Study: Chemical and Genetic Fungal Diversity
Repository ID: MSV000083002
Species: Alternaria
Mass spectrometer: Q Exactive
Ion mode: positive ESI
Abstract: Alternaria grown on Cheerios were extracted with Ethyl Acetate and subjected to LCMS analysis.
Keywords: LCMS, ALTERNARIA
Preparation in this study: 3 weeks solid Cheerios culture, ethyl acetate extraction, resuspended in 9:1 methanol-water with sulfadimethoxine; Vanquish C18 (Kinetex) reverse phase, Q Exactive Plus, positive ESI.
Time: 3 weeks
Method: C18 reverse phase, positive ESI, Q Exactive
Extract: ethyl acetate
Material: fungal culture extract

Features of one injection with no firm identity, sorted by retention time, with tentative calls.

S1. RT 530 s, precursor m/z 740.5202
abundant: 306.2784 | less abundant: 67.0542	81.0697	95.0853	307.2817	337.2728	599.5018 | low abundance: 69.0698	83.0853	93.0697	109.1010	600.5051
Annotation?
Losses from the precursor: C2H8NO4P to 599.5018. Likely formula C41H74NO8P ([M+H]+, ion C41H75NO8P+).
Candidates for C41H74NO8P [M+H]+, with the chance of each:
LNAPE 18:2/N-18:2, CCCCCC=CCC=CCCCCCCCC(=O)NCCOP(=O)(O)OCC(O)COC(=O)CCCCCCCC=CCC=CCCCCC 0.30
none of these 0.70

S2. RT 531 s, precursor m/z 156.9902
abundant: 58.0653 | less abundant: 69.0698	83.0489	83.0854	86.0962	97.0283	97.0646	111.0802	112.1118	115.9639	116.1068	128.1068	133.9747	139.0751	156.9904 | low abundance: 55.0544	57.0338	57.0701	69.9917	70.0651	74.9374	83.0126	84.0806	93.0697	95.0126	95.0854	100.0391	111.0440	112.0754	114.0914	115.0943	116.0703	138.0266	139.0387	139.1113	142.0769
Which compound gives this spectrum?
Not annotated.

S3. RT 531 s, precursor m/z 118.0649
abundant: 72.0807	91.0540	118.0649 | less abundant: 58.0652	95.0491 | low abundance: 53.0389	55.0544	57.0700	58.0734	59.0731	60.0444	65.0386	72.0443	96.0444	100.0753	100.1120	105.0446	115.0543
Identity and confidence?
Losses from the precursor: HCN to 91.0540. Best ion formula, uncertain: C8H8N+.

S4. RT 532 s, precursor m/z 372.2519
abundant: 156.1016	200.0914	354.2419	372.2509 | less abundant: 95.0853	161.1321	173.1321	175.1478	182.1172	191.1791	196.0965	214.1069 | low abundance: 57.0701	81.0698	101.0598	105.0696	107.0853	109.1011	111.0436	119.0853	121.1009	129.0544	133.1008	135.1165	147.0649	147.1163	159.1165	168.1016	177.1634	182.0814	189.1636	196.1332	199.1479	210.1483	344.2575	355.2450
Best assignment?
Losses from the precursor: H2O to 354.2419, CO to 344.2575. Best ion formula, uncertain: C23H34NO3+. A better scan would help confirm this.

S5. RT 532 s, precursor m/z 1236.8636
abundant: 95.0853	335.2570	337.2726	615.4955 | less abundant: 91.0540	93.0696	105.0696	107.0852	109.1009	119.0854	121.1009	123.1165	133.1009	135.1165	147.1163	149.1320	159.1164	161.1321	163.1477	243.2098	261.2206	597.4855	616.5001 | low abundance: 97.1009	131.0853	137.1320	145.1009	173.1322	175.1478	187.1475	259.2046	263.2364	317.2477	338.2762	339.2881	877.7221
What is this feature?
Fragments with one fitting formula: 149.1320 C11H17+, 135.1165 C10H15+, 133.1009 C10H13+, 121.1009 C9H13+, 109.1009 C8H13+, 107.0852 C8H11+, 95.0853 C7H11+, 93.0696 C7H9+.

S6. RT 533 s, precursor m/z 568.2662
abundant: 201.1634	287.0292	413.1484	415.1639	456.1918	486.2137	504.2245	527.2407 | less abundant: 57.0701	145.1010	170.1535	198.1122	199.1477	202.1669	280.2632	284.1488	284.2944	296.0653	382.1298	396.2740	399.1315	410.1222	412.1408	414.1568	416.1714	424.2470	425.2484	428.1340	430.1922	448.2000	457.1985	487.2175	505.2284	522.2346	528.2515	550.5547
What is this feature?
Fragments with one fitting formula: 170.1535 C10H20NO+, 145.1010 C11H13+, 57.0701 C4H9+.

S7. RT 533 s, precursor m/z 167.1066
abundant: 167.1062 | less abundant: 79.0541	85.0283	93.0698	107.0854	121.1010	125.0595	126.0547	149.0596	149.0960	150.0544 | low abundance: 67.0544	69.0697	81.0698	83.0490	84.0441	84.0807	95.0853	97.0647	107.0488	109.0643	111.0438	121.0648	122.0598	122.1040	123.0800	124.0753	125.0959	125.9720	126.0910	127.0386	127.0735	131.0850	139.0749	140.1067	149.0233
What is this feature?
Losses from the precursor: H2O to 149.0960, C3H6 to 125.0595, CH2O2 to 121.1010, C2H4O2 to 107.0854. Fragments with one fitting formula: 149.0960 C10H13O+, 125.0595 C7H9O2+, 121.1010 C9H13+, 107.0854 C8H11+, 97.0647 C6H9O+, 93.0698 C7H9+, 85.0283 C4H5O2+, 79.0541 C6H7+.

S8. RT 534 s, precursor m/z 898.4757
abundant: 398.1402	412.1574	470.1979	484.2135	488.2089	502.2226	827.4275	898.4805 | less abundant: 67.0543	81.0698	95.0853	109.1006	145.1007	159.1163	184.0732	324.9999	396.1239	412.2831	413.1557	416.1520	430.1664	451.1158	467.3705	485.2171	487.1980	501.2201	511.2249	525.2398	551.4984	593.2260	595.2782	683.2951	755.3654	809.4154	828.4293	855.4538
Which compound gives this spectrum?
Fragments with one fitting formula: 159.1163 C12H15+, 145.1007 C11H13+, 109.1006 C8H13+, 95.0853 C7H11+, 81.0698 C6H9+, 67.0543 C5H7+.

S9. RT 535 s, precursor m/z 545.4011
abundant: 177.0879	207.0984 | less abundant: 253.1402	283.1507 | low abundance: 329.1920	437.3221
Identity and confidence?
Best ion formula, uncertain: C28H58NaO8+. Another ion of the same compound would help confirm this.

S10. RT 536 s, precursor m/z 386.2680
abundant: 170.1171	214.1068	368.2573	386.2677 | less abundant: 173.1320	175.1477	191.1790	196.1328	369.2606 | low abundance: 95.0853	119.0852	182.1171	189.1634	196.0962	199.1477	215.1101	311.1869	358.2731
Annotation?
Losses from the precursor: H2O to 368.2573. Likely formula C24H35NO3 ([M+H]+, ion C24H36NO3+).

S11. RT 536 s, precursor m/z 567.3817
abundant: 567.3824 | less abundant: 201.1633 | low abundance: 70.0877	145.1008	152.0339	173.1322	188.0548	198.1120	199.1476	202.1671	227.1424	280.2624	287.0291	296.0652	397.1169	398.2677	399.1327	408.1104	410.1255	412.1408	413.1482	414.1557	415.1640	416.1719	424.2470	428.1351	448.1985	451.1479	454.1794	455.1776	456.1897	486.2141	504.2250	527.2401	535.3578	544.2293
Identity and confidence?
Best ion formula, uncertain: C29H56N2NaO5S+. Another ion of the same compound would help confirm this.

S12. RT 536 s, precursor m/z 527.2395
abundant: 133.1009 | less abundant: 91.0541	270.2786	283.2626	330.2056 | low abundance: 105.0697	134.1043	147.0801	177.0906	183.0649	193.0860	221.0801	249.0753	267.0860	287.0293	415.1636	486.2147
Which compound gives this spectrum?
Fragments with one fitting formula: 133.1009 C10H13+, 105.0697 C8H9+, 91.0541 C7H7+.

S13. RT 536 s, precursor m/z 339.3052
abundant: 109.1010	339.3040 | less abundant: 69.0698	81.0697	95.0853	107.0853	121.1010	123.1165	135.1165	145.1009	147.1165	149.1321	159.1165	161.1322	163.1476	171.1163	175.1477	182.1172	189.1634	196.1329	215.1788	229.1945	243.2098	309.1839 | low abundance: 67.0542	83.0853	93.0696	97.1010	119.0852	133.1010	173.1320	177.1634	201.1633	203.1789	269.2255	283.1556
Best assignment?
Best ion formula, uncertain: C25H39+.
Candidates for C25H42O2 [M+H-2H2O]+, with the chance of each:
CC(=CCCC(C)C1CCC2(C)CC3(O)C(C)CCC3C(C)=CCC12)CO 0.11
CC(=CCCC(C)C1(O)CCC(C)=CCC=C(C)CCC=C(C)CC1)CO 0.04
none of these 0.85

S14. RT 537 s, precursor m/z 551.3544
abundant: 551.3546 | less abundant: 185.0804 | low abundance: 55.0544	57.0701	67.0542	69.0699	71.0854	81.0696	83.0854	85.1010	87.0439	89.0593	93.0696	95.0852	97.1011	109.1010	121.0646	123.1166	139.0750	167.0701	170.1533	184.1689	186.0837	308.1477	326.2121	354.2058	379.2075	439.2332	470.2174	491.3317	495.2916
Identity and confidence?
Losses from the precursor: C4H8 to 495.2916. Likely formula C29H52O8 ([M+Na]+, ion C29H52NaO8+). A better scan would help confirm this.
Candidates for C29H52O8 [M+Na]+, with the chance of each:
CCCCCCC(C)(C)c1ccc(OCCOCCOCCOCCOCCOCCOCCO)cc1 0.13
none of these 0.87

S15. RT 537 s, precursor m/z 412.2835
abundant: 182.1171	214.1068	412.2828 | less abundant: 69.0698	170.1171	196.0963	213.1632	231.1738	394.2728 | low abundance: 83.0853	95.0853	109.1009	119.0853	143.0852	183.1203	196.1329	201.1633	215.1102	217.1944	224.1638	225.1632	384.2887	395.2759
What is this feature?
Losses from the precursor: H2O to 394.2728. Composition C26H38NO3+; not identified further. Likely class: Prenol lipids.

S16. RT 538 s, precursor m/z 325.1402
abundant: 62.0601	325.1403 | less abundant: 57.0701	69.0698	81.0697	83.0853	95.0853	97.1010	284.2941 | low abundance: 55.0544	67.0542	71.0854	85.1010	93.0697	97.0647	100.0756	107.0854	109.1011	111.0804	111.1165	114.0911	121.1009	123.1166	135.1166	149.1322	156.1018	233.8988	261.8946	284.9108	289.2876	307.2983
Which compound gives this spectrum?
Best ion formula, uncertain: C18H22NaO4+. Another ion of the same compound would help confirm this.
